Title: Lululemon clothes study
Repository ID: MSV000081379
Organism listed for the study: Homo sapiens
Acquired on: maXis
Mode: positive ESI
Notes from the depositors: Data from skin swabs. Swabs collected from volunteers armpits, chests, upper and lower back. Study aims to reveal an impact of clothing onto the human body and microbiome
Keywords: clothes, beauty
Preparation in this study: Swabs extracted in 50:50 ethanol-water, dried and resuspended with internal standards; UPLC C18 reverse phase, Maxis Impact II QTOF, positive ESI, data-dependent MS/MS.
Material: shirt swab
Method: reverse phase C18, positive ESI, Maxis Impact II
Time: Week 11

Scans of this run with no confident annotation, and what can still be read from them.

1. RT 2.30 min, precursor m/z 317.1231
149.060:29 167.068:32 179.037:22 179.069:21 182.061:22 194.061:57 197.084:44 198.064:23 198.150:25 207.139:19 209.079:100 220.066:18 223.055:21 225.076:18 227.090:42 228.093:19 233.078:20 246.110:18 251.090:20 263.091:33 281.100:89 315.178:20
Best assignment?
Tentative composition C14H21O8+. Possibly formed in the source.

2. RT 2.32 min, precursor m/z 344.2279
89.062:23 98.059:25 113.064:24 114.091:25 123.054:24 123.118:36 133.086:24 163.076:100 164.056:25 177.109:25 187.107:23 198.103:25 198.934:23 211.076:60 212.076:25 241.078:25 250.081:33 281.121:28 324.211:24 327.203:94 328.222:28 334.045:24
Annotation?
The ion is C14H34NO8+. This scan alone may not settle the call. Some main peaks are unassigned, so the spectrum may be mixed.

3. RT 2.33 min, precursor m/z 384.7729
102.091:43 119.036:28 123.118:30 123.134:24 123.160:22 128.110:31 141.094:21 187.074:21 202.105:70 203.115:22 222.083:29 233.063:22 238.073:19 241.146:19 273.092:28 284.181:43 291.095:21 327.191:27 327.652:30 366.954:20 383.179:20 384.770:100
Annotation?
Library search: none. No formula scored well. Small ions: 123.118 C9H15+.

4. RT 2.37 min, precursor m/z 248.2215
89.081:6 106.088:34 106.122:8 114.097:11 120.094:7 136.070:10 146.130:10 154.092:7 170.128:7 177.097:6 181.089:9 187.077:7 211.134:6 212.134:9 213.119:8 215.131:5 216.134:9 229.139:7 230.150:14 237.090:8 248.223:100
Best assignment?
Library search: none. No formula scored well. Small ions: 106.088 C4H12NO2+.

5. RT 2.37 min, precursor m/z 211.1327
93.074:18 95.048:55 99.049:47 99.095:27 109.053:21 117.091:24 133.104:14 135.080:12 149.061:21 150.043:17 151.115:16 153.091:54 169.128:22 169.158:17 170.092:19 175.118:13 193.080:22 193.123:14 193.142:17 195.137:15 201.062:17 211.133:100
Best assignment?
Ion C12H19O3+, likely [M+H]+ of C12H18O3; structure open.

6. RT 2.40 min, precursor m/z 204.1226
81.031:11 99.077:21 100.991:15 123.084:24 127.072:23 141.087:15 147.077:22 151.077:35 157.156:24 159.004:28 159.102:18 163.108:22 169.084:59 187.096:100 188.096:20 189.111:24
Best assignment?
The ion is C9H18NO4+. This scan alone may not settle the call.

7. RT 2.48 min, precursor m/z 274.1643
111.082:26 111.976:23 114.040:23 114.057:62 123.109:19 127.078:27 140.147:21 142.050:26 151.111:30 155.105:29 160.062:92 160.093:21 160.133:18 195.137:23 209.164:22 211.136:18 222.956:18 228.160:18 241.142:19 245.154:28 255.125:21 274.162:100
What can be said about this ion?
Tentative composition C13H24NO5+. This scan alone may not settle the call.

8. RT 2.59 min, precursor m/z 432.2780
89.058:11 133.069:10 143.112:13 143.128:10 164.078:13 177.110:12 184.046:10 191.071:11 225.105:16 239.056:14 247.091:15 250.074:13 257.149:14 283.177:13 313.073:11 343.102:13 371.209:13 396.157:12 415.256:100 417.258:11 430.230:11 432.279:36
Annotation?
Tentative composition C18H42NO10+. This scan alone may not settle the call.

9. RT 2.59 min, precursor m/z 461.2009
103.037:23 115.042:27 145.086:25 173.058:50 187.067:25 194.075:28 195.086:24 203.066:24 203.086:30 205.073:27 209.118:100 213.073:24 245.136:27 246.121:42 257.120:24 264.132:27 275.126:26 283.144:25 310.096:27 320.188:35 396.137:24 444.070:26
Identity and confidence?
Tentative composition C21H33O11+. This scan alone may not settle the call. Some main peaks are unassigned, so the spectrum may be mixed.

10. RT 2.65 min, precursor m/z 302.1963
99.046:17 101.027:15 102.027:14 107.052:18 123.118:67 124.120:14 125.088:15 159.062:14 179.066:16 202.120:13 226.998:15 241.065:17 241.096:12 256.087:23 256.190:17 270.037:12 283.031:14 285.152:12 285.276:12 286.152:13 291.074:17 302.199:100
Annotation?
Tentative composition C15H28NO5+. Some main peaks are unassigned, so the spectrum may be mixed.

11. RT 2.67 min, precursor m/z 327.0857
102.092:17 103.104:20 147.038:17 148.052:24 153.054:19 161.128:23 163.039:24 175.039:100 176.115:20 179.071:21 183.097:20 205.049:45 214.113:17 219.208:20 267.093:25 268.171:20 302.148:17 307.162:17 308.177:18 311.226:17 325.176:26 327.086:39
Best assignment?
Tentative composition C18H15O6+. Some main peaks are unassigned, so the spectrum may be mixed.

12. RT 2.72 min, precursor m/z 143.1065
87.040:9 97.099:22 98.102:13 106.957:12 107.086:11[C8H11+ loss of 2 H2O] 125.046:16 125.096:100[C8H13O+ loss of H2O] 126.106:12 126.993:11
What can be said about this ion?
Ion C8H15O2+, likely [M+H]+ of C8H14O2; structure open. Class: Lactones. This scan alone may not settle the call.
Chance of each structure for C8H14O2 [M+H]+: CCCC1CCCC(=O)O1: 34%; gamma-Octanolactone, CCCCC1CCC(=O)O1: 11%; something else: 55%

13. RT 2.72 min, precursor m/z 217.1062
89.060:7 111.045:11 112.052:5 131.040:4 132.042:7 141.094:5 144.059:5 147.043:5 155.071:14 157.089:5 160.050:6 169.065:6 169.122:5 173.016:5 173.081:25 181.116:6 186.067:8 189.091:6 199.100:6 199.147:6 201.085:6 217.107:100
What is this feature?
The ion is C10H17O5+. This scan alone may not settle the call.

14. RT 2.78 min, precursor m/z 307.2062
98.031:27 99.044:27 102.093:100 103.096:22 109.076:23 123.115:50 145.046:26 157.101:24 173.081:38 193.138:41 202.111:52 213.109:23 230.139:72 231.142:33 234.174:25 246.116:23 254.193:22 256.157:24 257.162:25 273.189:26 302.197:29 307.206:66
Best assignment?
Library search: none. No formula scored well. Small ions: 102.093 C5H12NO+.

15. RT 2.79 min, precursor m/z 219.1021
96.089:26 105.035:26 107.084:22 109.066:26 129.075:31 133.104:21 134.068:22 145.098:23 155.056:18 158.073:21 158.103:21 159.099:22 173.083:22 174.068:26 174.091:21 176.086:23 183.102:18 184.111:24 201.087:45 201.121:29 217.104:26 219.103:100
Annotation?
Tentative composition C13H15O3+. This scan alone may not settle the call. Some main peaks are unassigned, so the spectrum may be mixed.

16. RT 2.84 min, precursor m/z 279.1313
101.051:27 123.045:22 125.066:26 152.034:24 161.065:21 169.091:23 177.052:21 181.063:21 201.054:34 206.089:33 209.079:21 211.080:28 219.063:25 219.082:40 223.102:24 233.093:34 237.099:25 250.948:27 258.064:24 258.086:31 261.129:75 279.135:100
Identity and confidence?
Tentative composition C12H20N2NaO4+. This scan alone may not settle the call.

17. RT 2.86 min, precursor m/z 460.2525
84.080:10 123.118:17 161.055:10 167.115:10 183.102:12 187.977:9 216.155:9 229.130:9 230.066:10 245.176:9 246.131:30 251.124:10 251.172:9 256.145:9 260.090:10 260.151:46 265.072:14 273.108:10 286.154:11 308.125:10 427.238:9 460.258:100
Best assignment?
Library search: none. No formula scored well. Small ions: 123.118 C9H15+, 84.080 C5H10N+.

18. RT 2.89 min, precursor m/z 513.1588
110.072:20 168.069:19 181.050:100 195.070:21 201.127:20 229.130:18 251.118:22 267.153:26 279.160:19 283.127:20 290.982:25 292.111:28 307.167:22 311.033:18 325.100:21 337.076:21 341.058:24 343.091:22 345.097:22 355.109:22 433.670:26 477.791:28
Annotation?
Tentative composition C23H29O13+. This scan alone may not settle the call.

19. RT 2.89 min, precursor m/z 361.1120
125.104:4 144.979:4[C4HO6+] 152.038:4 155.073:9 162.067:5 163.080:5 165.054:5[C9H9O3+] 165.088:5 181.050:100[C9H9O4+] 181.110:5 182.030:5 182.053:14 184.111:5 199.061:6[C9H11O5+] 209.127:5 249.108:4 260.195:4 273.039:5[C14H9O6+ loss of CH12O4] 291.043:4 325.092:17[C15H17O8+ loss of 2 H2O] 343.104:24[C15H19O9+ loss of H2O] 344.112:7
Identity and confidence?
Tentative composition C15H21O10+.
Chance of each structure for C15H20O10 [M+H]+: COc1cc(C(=O)OCC2OC(O)C(O)C(O)C2O)cc(OC)c1O: 38%; something else: 62%

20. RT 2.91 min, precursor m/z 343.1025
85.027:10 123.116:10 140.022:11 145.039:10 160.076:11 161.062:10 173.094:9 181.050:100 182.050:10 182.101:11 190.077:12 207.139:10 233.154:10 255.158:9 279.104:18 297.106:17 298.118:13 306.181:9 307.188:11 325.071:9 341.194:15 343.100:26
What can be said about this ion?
Tentative composition C15H19O9+. This scan alone may not settle the call.

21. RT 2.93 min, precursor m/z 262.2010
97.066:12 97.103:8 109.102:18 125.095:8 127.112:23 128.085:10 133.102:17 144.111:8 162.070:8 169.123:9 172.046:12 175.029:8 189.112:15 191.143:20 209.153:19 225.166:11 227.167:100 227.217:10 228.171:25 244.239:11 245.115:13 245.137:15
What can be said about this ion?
Tentative composition C13H28NO4+. This scan alone may not settle the call.

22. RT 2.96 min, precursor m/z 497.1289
114.066:6 140.074:7 141.042:6 181.051:100[C9H9O4+] 181.074:8 182.053:12 199.062:17[C9H11O5+] 217.111:6 231.088:7[C10H15O6+] 236.141:7 251.109:8[C17H15O2+] 255.059:7 267.155:14 271.056:8 279.148:7 283.079:7 303.088:12[C16H15O6+] 313.106:7[C18H17O5+] 325.093:18[C15H17O8+] 327.108:10[C15H19O8+] 343.103:16[C15H19O9+] 402.206:7
Best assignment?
Tentative composition C22H25O13+.
Chance of each structure for C22H24O13 [M+H]+: COc1cc(C(=O)OCC2OC(Oc3ccc(O)c(C(=O)O)c3)C(O)C(O)C2O)cc(OC)c1O: 10%; COc1cc(C(=O)OCC2OC(Oc3cc(C(=O)O)ccc3O)C(O)C(O)C2O)cc(OC)c1O: 5%; something else: 85%
